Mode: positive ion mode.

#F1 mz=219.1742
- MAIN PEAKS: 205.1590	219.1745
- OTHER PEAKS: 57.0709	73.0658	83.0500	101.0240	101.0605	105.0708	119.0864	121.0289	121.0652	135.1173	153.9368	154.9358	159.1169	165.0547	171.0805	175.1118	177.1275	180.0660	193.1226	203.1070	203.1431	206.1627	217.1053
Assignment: The ion is C15H23O+. This scan alone may not settle the call. Confidence 0.95. tR 820 s.
Fragment ions: 57.0709: C4H9+ (loss of C11H14O); 73.0658: C4H9O+ (loss of C11H14); 83.0500: C5H7O+ (loss of C10H16); 105.0708: C8H9+ (loss of C7H14O); 119.0864: C9H11+ (loss of C6H12O); 121.0652: C8H9O+ (loss of C7H14); 135.1173: C10H15+ (loss of C5H8O); 159.1169: C12H15+ (loss of C3H8O); 175.1118: C12H15O+ (loss of C3H8); 177.1275: C12H17O+ (loss of C3H6); 203.1431: C14H19O+ (loss of CH4); 205.1590: C14H21O+ (loss of CH2); 219.1745: C15H23O+ (precursor)
Candidates, with the chance of each: 2,6-di-tert-butyl-4-methoxyphenol, COc1cc(C(C)(C)C)c(O)c(C(C)(C)C)c1 as [M+H-H2O]+ (0.17); 3,5-Di-tert-butyl-4-hydroxybenzyl alcohol, CC(C)(C)c1cc(CO)cc(C(C)(C)C)c1O as [M+H-H2O]+ (0.08); 3,5-Di-tert-butylbenzaldehyde, CC(C)(C)c1cc(C=O)cc(C(C)(C)C)c1 as [M+H]+ (0.03); none of these (0.72)

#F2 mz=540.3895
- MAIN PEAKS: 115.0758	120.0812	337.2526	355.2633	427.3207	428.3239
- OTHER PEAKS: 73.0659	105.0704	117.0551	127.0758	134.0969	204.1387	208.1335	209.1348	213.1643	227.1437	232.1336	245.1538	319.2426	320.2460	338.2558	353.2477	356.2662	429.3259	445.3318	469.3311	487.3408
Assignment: Tentative composition C30H54NO7+. Confidence 0.77. tR 821 s.
Fragment ions: 73.0659: C4H9O+; 105.0704: C8H9+; 115.0758: C6H11O2+; 117.0551: C5H9O3+; 127.0758: C7H11O2+; 204.1387: C13H18NO+; 208.1335: C12H18NO2+; 213.1643: C16H21+; 227.1437: C16H19O+; 232.1336: C14H18NO2+; 245.1538: C16H21O2+; 427.3207: C28H43O3+ (loss of C2H11NO4); 445.3318: C28H45O4+ (loss of C2H9NO3); 469.3311: C30H45O4+ (loss of H9NO3); 487.3408: C30H47O5+ (loss of 2 H2O + NH3)

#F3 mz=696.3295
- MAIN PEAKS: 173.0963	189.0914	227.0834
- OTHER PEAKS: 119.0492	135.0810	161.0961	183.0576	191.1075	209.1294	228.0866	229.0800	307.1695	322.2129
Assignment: Tentative composition C39H51ClNO8+. This spectrum alone may not be enough to confirm it. Confidence 0.52. tR 826 s.
Fragment ions: 119.0492: C8H7O+; 135.0810: C9H11O+; 161.0961: C11H13O+; 173.0963: C12H13O+; 183.0576: C10H12ClO+; 189.0914: C12H13O2+; 191.1075: C12H15O2+; 227.0834: C12H16ClO2+

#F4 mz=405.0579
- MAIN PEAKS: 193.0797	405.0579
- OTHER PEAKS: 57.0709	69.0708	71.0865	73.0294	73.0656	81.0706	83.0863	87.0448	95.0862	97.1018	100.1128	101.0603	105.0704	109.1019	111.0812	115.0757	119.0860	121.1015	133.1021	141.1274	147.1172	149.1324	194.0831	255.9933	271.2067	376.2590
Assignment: By mass alone: 149.1324 C11H17+, 147.1172 C11H15+, 133.1021 C10H13+, 121.1015 C9H13+, 119.0860 C9H11+, 115.0757 C6H11O2+, 111.0812 C7H11O+, 109.1019 C8H13+, 105.0704 C8H9+, 101.0603 C5H9O2+, 100.1128 C6H14N+, 97.1018 C7H13+, 95.0862 C7H11+, 87.0448 C4H7O2+, 83.0863 C6H11+, 81.0706 C6H9+, 73.0656 C4H9O+, 73.0294 C3H5O2+, 69.0708 C5H9+. tR 823 s.

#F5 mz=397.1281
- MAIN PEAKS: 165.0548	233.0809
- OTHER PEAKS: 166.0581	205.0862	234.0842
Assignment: C22H21O7+; most likely C22H20O7 as [M+H]+. No structure assigned. Confidence 0.78. tR 821 s.
Fragment ions: 165.0548: C9H9O3+; 205.0862: C12H13O3+ (loss of C10H8O4); 233.0809: C13H13O4+ (loss of C9H8O3)
Candidates for C22H20O7 [M+H]+, with the chance of each: CC=CC1=CC2=CC(=O)C(C)(OC(=O)c3c(C)cc(O)cc3OC)C(=O)C2=CO1 (0.10); none of these (0.90)

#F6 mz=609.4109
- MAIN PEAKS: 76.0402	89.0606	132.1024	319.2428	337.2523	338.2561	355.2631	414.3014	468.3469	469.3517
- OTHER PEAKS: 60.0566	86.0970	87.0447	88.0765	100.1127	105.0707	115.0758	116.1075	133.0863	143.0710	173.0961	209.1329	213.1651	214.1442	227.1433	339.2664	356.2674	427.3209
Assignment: The ion is C33H57N2O8+. Confidence 0.97. tR 828 s.
Fragment ions: 76.0402: C2H6NO2+; 86.0970: C5H12N+; 87.0447: C4H7O2+; 88.0765: C4H10NO+; 100.1127: C6H14N+; 105.0707: C8H9+; 115.0758: C6H11O2+; 116.1075: C6H14NO+; 132.1024: C6H14NO2+; 143.0710: C7H11O3+; 173.0961: C12H13O+; 209.1329: C16H17+; 213.1651: C16H21+; 214.1442: C11H20NO3+; 227.1433: C16H19O+; 319.2428: C24H31+; 339.2664: C19H35N2O3+; 355.2631: C24H35O2+; 414.3014: C26H40NO3+ (loss of C7H17NO5); 427.3209: C28H43O3+ (loss of C5H14N2O5); 468.3469: C30H46NO3+ (loss of C3H11NO5)

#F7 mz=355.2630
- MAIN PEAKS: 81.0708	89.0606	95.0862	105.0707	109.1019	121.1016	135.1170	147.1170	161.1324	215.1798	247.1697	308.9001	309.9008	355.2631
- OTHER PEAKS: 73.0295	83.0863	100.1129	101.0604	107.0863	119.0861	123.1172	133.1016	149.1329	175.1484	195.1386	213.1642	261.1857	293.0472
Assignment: The ion is C24H35O2+. May be an in-source fragment. Confidence 1.00. tR 823 s.
Fragment ions: 73.0295: C3H5O2+; 81.0708: C6H9+; 83.0863: C6H11+; 95.0862: C7H11+; 101.0604: C5H9O2+; 105.0707: C8H9+; 107.0863: C8H11+; 109.1019: C8H13+; 119.0861: C9H11+; 121.1016: C9H13+; 123.1172: C9H15+; 133.1016: C10H13+; 135.1170: C10H15+; 147.1170: C11H15+; 149.1329: C11H17+; 161.1324: C12H17+ (loss of C12H18O2); 175.1484: C13H19+ (loss of C11H16O2); 195.1386: C12H19O2+ (loss of C12H16); 213.1642: C16H21+ (loss of C8H14O2); 215.1798: C16H23+ (loss of C8H12O2); 247.1697: C16H23O2+ (loss of C8H12); 261.1857: C17H25O2+ (loss of C7H10); 355.2631: C24H35O2+ (precursor)

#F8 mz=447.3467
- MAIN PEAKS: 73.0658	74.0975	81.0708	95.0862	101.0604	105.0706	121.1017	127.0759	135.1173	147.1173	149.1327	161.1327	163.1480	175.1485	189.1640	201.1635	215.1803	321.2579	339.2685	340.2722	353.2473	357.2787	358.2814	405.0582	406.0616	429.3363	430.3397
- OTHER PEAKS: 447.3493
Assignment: Likely CCC(O)COC(=O)CCC(C)C1CCC2C3CCC4CC(O)CCC4(C)C3CC(O)C12C or a close isomer (C28H48O5, [M+H-H2O]+). Confidence 0.76. tR 828 s.
Fragment ions: 73.0658: C4H9O+; 81.0708: C6H9+; 95.0862: C7H11+; 101.0604: C5H9O2+; 105.0706: C8H9+; 121.1017: C9H13+; 127.0759: C7H11O2+; 135.1173: C10H15+; 147.1173: C11H15+; 149.1327: C11H17+; 161.1327: C12H17+; 163.1480: C12H19+; 175.1485: C13H19+; 189.1640: C14H21+; 201.1635: C15H21+; 215.1803: C16H23+; 357.2787: C24H37O2+ (loss of C4H10O2); 429.3363: C28H45O3+ (loss of H2O); 447.3493: C28H47O4+ (precursor)
Candidates for C28H48O5 [M+H-H2O]+, with the chance of each: CCC(O)COC(=O)CCC(C)C1CCC2C3CCC4CC(O)CCC4(C)C3CC(O)C12C (0.07); CCC(CO)OC(=O)CCC(C)C1CCC2C3CCC4CC(O)CCC4(C)C3CC(O)C12C (0.05); CC(O)C(C)OC(=O)CCC(C)C1CCC2C3CCC4CC(O)CCC4(C)C3CC(O)C12C (0.05); none of these (0.83)

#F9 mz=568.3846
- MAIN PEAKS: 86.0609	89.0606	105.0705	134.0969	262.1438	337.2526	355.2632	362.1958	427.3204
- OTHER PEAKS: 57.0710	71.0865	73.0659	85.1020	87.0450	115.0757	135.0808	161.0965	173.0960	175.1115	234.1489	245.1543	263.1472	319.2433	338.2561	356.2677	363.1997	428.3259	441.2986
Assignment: Tentative composition C31H54NO8+. This scan alone may not settle the call. Confidence 0.78. tR 826 s.
Fragment ions: 71.0865: C5H11+; 73.0659: C4H9O+; 85.1020: C6H13+; 87.0450: C4H7O2+; 105.0705: C8H9+; 115.0757: C6H11O2+; 135.0808: C9H11O+; 161.0965: C11H13O+; 173.0960: C12H13O+; 175.1115: C12H15O+; 234.1489: C14H20NO2+; 245.1543: C16H21O2+; 262.1438: C15H20NO3+; 427.3204: C28H43O3+ (loss of C3H11NO5)

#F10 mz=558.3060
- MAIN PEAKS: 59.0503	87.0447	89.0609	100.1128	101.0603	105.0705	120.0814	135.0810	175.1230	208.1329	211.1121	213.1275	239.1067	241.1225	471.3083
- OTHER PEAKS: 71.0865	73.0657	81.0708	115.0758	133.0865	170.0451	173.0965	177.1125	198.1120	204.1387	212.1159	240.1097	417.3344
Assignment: Tentative composition C31H44NO8+. Confidence 0.61. tR 824 s.
Fragment ions: 59.0503: C3H7O+; 71.0865: C5H11+; 73.0657: C4H9O+; 81.0708: C6H9+; 87.0447: C4H7O2+; 100.1128: C6H14N+; 101.0603: C5H9O2+; 105.0705: C8H9+; 115.0758: C6H11O2+; 120.0814: C8H10N+; 135.0810: C9H11O+; 170.0451: C7H8NO4+; 173.0965: C12H13O+; 204.1387: C13H18NO+; 208.1329: C12H18NO2+; 211.1121: C15H15O+; 213.1275: C15H17O+; 239.1067: C16H15O2+; 241.1225: C16H17O2+

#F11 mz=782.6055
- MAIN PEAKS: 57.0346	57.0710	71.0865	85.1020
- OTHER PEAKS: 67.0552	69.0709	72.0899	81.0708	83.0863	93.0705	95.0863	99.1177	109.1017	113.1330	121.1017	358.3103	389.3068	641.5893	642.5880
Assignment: Tentative composition C45H85NO7P+. Class: Glycerophospholipids. Confidence 0.78. tR 822 s.
Fragment ions: 57.0346: C3H5O+; 57.0710: C4H9+; 67.0552: C5H7+; 69.0709: C5H9+; 71.0865: C5H11+; 81.0708: C6H9+; 83.0863: C6H11+; 85.1020: C6H13+; 93.0705: C7H9+; 95.0863: C7H11+; 99.1177: C7H15+; 109.1017: C8H13+; 113.1330: C8H17+; 121.1017: C9H13+; 358.3103: C24H40NO+; 389.3068: C25H41O3+; 641.5893: C43H77O3+ (loss of C2H8NO4P)

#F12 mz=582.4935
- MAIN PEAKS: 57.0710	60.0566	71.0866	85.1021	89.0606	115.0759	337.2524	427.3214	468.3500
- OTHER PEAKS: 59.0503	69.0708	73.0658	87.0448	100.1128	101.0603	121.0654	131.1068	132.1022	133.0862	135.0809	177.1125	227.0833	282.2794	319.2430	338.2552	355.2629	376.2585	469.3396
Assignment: C31H68NO8+; most likely C31H64O8 as [M+NH4]+. No structure assigned. Confidence 0.76. tR 820 s.
Fragment ions: 57.0710: C4H9+; 59.0503: C3H7O+; 69.0708: C5H9+; 71.0866: C5H11+; 73.0658: C4H9O+; 85.1021: C6H13+; 87.0448: C4H7O2+; 101.0603: C5H9O2+; 115.0759: C6H11O2+; 121.0654: C8H9O+; 131.1068: C7H15O2+; 135.0809: C9H11O+; 282.2794: C18H36NO+
Candidates for C31H64O8 [M+NH4]+, with the chance of each: CCCCCCCCCCCCCCCCCOCCOCCOCCOCCOCCOCCOCCO (0.10); CCCCCCCCCCCCCCCOCC(C)OCC(C)OCCOCCOCCOCCOCCO (0.05); none of these (0.85)

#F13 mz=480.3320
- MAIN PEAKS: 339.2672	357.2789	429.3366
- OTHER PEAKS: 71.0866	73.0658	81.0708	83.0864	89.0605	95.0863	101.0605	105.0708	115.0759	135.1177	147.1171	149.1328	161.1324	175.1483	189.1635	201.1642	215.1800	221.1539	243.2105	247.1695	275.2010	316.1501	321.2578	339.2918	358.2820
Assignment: Tentative composition C27H46NO6+. Confidence 0.88. tR 829 s.
Fragment ions: 71.0866: C5H11+; 73.0658: C4H9O+; 81.0708: C6H9+; 83.0864: C6H11+; 95.0863: C7H11+; 101.0605: C5H9O2+; 105.0708: C8H9+; 115.0759: C6H11O2+; 135.1177: C10H15+; 147.1171: C11H15+; 149.1328: C11H17+; 161.1324: C12H17+; 175.1483: C13H19+; 189.1635: C14H21+; 201.1642: C15H21+; 215.1800: C16H23+; 221.1539: C14H21O2+; 243.2105: C18H27+; 247.1695: C16H23O2+; 275.2010: C18H27O2+; 321.2578: C24H33+ (loss of C3H13NO6); 339.2918: C21H39O3+ (loss of C6H7NO3); 357.2789: C24H37O2+ (loss of C3H9NO4)

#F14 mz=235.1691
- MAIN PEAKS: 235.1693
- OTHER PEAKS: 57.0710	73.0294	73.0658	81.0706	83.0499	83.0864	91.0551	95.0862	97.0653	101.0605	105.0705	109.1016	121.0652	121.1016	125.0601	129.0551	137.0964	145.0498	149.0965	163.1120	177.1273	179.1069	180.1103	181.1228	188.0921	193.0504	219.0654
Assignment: C15H23O2+; most likely C15H22O2 as [M+H]+. No structure assigned. Confidence 0.81. tR 820 s.
Fragment ions: 57.0710: C4H9+ (loss of C11H14O2); 73.0294: C3H5O2+ (loss of C12H18); 73.0658: C4H9O+ (loss of C11H14O); 81.0706: C6H9+ (loss of C9H14O2); 83.0499: C5H7O+ (loss of C10H16O); 83.0864: C6H11+ (loss of C9H12O2); 91.0551: C7H7+ (loss of C8H16O2); 95.0862: C7H11+ (loss of C8H12O2); 97.0653: C6H9O+ (loss of C9H14O); 101.0605: C5H9O2+ (loss of C10H14); 105.0705: C8H9+ (loss of C7H14O2); 109.1016: C8H13+ (loss of C7H10O2); 121.0652: C8H9O+ (loss of C7H14O); 121.1016: C9H13+ (loss of C6H10O2); 125.0601: C7H9O2+ (loss of C8H14); 137.0964: C9H13O+ (loss of C6H10O); 149.0965: C10H13O+ (loss of C5H10O); 163.1120: C11H15O+ (loss of C4H8O); 177.1273: C12H17O+ (loss of C3H6O); 179.1069: C11H15O2+ (loss of C4H8); 181.1228: C11H17O2+ (loss of C4H6); 235.1693: C15H23O2+ (precursor)

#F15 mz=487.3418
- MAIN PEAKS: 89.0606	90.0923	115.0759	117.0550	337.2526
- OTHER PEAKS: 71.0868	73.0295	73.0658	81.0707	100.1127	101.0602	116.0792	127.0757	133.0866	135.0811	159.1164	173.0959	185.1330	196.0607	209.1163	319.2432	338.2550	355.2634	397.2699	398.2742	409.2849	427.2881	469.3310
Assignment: Tentative composition C30H47O5+. Confidence 0.77. tR 822 s.
Fragment ions: 73.0295: C3H5O2+; 73.0658: C4H9O+; 81.0707: C6H9+; 101.0602: C5H9O2+; 115.0759: C6H11O2+; 117.0550: C5H9O3+; 127.0757: C7H11O2+; 135.0811: C9H11O+; 159.1164: C12H15+; 173.0959: C12H13O+; 185.1330: C14H17+; 337.2526: C24H33O+ (loss of C6H14O4); 355.2634: C24H35O2+ (loss of C6H12O3); 469.3310: C30H45O4+ (loss of H2O)

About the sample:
Organism: Fusarium fujikuroi
Acquired on: Q Exactive
Study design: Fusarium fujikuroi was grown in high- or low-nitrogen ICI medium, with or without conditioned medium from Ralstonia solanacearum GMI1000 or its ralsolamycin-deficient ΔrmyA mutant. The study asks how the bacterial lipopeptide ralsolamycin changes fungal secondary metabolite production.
Sample metadata: treatment: conditioned medium of R. solanacearum GMI1000 (ralsolamycin producer); medium: low-nitrogen ICI medium (6 mM NH4NO3); material: culture extract
Data set: Fusarium
